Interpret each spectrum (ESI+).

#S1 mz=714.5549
233.2272 4 C17H29+
245.2278 4 C18H29+
250.2539 11 C17H32N+
262.2540 100 C18H32N+
263.2571 20
272.2593 6 C16H34NO2+
280.2646 14 C18H34NO+
504.4794 6 C33H62NO2+
516.4803 24 C34H62NO2+
517.4836 9
518.4932 6 C34H64NO2+
534.4906 18 C34H64NO3+
535.4940 7
696.5444 7 C40H74NO8+ (loss of H2O)
697.5472 3
Annotation: Tentatively the lipid HexCer 34:2;O3 (C40H75NO9, [M+H]+). Eluted at 9.9 min.

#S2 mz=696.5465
233.2298 4
245.2268 5 C18H29+
250.2527 12 C17H32N+
262.2545 100 C18H32N+
263.2570 22
272.2598 5 C16H34NO2+
280.2642 11 C18H34NO+
281.2690 3
504.4785 6 C33H62NO2+
516.4802 21 C34H62NO2+
517.4868 8
518.4973 10 C34H64NO2+
519.4992 4
534.4901 6 C34H64NO3+
575.5068 5 C37H67O4+
597.4897 14 C39H65O4+ (loss of CH9NO4)
598.4941 9
599.5015 7 C39H67O4+ (loss of CH7NO4)
601.5190 3
693.5261 4
696.5453 10 C40H74NO8+ (precursor)
Annotation: Tentatively the lipid HexCer 34:3;O2 (C40H73NO8, [M+H]+). Eluted at 10.0 min.

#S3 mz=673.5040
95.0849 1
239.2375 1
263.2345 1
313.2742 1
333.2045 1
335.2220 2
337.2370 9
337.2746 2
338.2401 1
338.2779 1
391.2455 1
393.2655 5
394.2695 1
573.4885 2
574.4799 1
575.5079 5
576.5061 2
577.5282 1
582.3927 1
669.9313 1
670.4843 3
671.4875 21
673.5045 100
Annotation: Tentative composition C39H70NaO7+. Eluted at 10.0 min.

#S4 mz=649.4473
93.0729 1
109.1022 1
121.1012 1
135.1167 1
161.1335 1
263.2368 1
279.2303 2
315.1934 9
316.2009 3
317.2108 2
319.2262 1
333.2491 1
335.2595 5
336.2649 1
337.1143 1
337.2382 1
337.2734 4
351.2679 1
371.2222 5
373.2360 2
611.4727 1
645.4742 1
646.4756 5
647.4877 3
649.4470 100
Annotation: Fragments with one fitting formula: 161.1335 C12H17+, 135.1167 C10H15+, 121.1012 C9H13+, 109.1022 C8H13+. Formula: undetermined. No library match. Eluted at 10.1 min.

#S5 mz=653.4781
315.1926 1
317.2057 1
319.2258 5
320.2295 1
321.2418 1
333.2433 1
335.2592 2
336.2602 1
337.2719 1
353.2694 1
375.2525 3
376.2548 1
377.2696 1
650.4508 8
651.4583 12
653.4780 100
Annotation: The ion is C39H66NaO6+. This ion alone may not settle the call. Eluted at 10.1 min.

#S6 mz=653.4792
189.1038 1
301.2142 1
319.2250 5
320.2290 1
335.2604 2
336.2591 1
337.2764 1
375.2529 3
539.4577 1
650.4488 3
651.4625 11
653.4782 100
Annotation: Tentative composition C39H66NaO6+. This ion alone may not settle the call. Eluted at 10.1 min.

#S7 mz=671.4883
335.2210 16
336.2248 3
337.2747 1 C21H37O3+
338.2796 1
339.2921 1
391.2487 5
392.2542 1
393.2514 1
573.4941 1
575.5063 1 C37H67O4+ (loss of C2HNaO3)
577.5223 1
581.3831 1
668.4111 1
669.4747 3
671.4897 100 C39H68NaO7+ (precursor)
Annotation: Tentative composition C39H68NaO7+. Eluted at 10.2 min.

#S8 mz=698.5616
81.0717 4
95.0873 5
121.1006 6 C9H13+
123.1175 6 C9H15+
135.1175 6 C10H15+
155.0084 4
183.0419 5
184.0725 9
245.2317 5
250.2535 7 C17H32N+
261.2202 6
262.2545 100 C18H32N+
263.2546 20
264.2542 4
280.2643 21 C18H34NO+
281.2650 6
313.2782 4
337.2712 12
339.2930 5
500.4804 9
518.5020 13
559.4747 46
560.4792 17
573.4948 7
574.4924 6
575.5061 54 C37H67O4+
576.5095 15
597.4937 11
599.5106 28
600.5106 18 C39H68O4+•
601.5184 20 C39H69O4+ (loss of CH7NO4)
602.5255 5
603.5377 23 C39H71O4+ (loss of CH5NO4)
604.5347 7 C38H70NO4+ (loss of C2H6O4)
680.5508 8 C40H74NO7+ (loss of H2O)
695.4813 5
Annotation: Probably HexCer 34:2;O2, C40H75NO8, as [M+H]+. This scan alone may not settle the call. Eluted at 10.2 min.

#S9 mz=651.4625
259.2048 1
315.1956 1
317.2099 11 C18H30NaO3+
318.2145 2
319.2227 1
335.2610 2 C21H35O3+
337.2758 2 C21H37O3+
373.2363 5
374.2410 1
375.2532 1
648.4984 1
649.4428 1
651.4620 100 C39H64NaO6+ (precursor)
Annotation: C39H64NaO6+; most likely C39H64O6 as [M+Na]+. No structure assigned. Eluted at 10.3 min.

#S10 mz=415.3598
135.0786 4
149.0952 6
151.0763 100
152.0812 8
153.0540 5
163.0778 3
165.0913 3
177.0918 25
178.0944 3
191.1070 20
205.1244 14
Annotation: Ranked ion formulas (unconfirmed): C28H47O2+, score 0.40. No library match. Eluted at 10.3 min.

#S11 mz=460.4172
121.0655 100 C8H9O+
122.0687 11
138.0921 20 C8H12NO+
340.3619 3
460.4185 20 C30H54NO2+ (precursor)
Annotation: [M+H]+ of C30H53NO2; probably N-Docosanoyltyramine, CCCCCCCCCCCCCCCCCCCCCC(=O)NCCc1ccc(O)cc1 or a near isomer. Likely class: Phenols. Eluted at 10.3 min.
Chance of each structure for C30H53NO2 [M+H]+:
  N-Docosanoyltyramine, CCCCCCCCCCCCCCCCCCCCCC(=O)NCCc1ccc(O)cc1 0.50
  other 0.50

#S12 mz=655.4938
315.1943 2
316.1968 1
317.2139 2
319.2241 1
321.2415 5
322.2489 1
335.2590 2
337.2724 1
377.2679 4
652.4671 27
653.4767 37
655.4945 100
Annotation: Tentative composition C39H68NaO6+. This scan alone may not settle the call. Eluted at 10.4 min.

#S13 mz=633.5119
81.0714 7
93.0706 8 C7H9+
95.0861 18 C7H11+
107.0856 8 C8H11+
109.1021 14 C8H13+
119.0863 6 C9H11+
121.1021 13 C9H13+
123.1157 7
133.1030 14
135.1183 17
137.1330 6 C10H17+
145.0999 9
147.1186 8
149.1301 13
159.1178 10 C12H15+
161.1334 13 C12H17+
163.1489 12 C12H19+
173.1309 7
175.1494 12 C13H19+
177.1648 6 C13H21+
243.2119 14 C18H27+
259.2066 9 C18H27O+
261.2221 33 C18H29O+
263.2388 13 C18H31O+
279.2315 6 C18H31O2+
335.2605 82 C21H35O3+
336.2628 17
337.2754 100 C21H37O3+
338.2802 28
339.2897 9 C21H39O3+
597.4900 43 C39H65O4+ (loss of 2 H2O)
598.4946 19
613.4871 14
614.4932 8
615.5031 18 C39H67O5+ (loss of H2O)
631.4933 10
Annotation: Tentatively CCCCCC=CCC=CCCCCCCCC(=O)OCC(COO)OC(=O)CCCCCCCC=CCC=CCCCCC or a related isomer (C39H68O6, [M+H]+). Likely class: Glycerolipids. Eluted at 10.4 min.

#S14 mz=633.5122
81.0704 6 C6H9+
95.0866 11 C7H11+
105.0707 5 C8H9+
107.0863 6 C8H11+
109.1018 11 C8H13+
119.0862 6 C9H11+
121.1015 11 C9H13+
123.1171 10 C9H15+
133.1022 9 C10H13+
135.1172 12 C10H15+
137.1328 6 C10H17+
145.1016 4
147.1174 9 C11H15+
149.1330 12 C11H17+
159.1176 4
161.1333 10 C12H17+
163.1493 9 C12H19+
173.1329 6 C13H17+
175.1481 6 C13H19+
243.2119 10 C18H27+
245.2267 5 C18H29+
259.2068 5 C18H27O+
261.2228 36 C18H29O+
262.2273 7
263.2379 13 C18H31O+
335.2601 63 C21H35O3+
336.2641 16
337.2755 100 C21H37O3+
338.2791 21
339.2859 6
353.2700 5 C21H37O4+
597.4899 38 C39H65O4+ (loss of 2 H2O)
598.4942 16
599.4960 4
615.5013 17 C39H67O5+ (loss of H2O)
616.5054 6
Annotation: Tentatively CCCCCC=CCC=CCCCCCCCC(=O)OCC(COO)OC(=O)CCCCCCCC=CCC=CCCCCC or a related isomer (C39H68O6, [M+H]+). Likely class: Glycerolipids. Eluted at 10.4 min.

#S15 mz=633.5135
81.0710 8 C6H9+
93.0710 6 C7H9+
95.0864 16 C7H11+
107.0863 6 C8H11+
109.1019 17 C8H13+
119.0865 6 C9H11+
121.1013 18 C9H13+
123.1169 10 C9H15+
133.1019 12 C10H13+
135.1171 17 C10H15+
137.1322 6 C10H17+
145.1032 5
147.1175 12 C11H15+
149.1334 15 C11H17+
159.1166 5 C12H15+
161.1338 11 C12H17+
163.1487 10 C12H19+
173.1315 6
175.1472 6
243.2124 10 C18H27+
259.2067 7 C18H27O+
261.2225 45 C18H29O+
262.2264 12
263.2361 13 C18H31O+
279.2319 5 C18H31O2+
317.2498 5 C21H33O2+
335.2590 72 C21H35O3+
336.2611 13
337.2757 100 C21H37O3+
338.2791 24
339.2862 7
353.2712 8 C21H37O4+
597.4910 28 C39H65O4+ (loss of 2 H2O)
598.4979 12 C39H66O4+•
615.5015 15 C39H67O5+ (loss of H2O)
616.5016 5
Annotation: Tentatively CCCCCC=CCC=CCCCCCCCC(=O)OCC(COO)OC(=O)CCCCCCCC=CCC=CCCCCC or a related isomer (C39H68O6, [M+H]+). Likely class: Glycerolipids. Eluted at 10.4 min.

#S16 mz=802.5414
86.0977 7
146.9825 88 C2H5NaO4P+
164.9931 7 C2H7NaO5P+
184.0747 44
263.2366 3
463.2267 3
465.2408 6
519.2934 3
521.3093 3
597.4919 30
598.4956 15
619.4744 82
620.4783 36
621.4813 8
659.6037 11
660.6028 5
743.4675 68 C41H69NaO8P+ (loss of C3H9N)
744.4716 31
745.4713 7
799.5383 37
800.5450 22
802.5403 100 C44H78NNaO8P+ (precursor)
Annotation: C44H78NNaO8P+; most likely C44H78NO8P as [M+Na]+. No structure assigned. This scan alone may not settle the call. Eluted at 10.5 min.

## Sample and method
Source given for the study: food metagenome
Instrument: maXis
Preparation in this study: Standard ethanol extraction; C18 reversed-phase UHPLC; Bruker maXis Impact QTOF, positive polarity LC-MS/MS.
Sample: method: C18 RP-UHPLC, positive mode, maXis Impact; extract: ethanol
Study: GFOP - Food - Plate11 grain nut
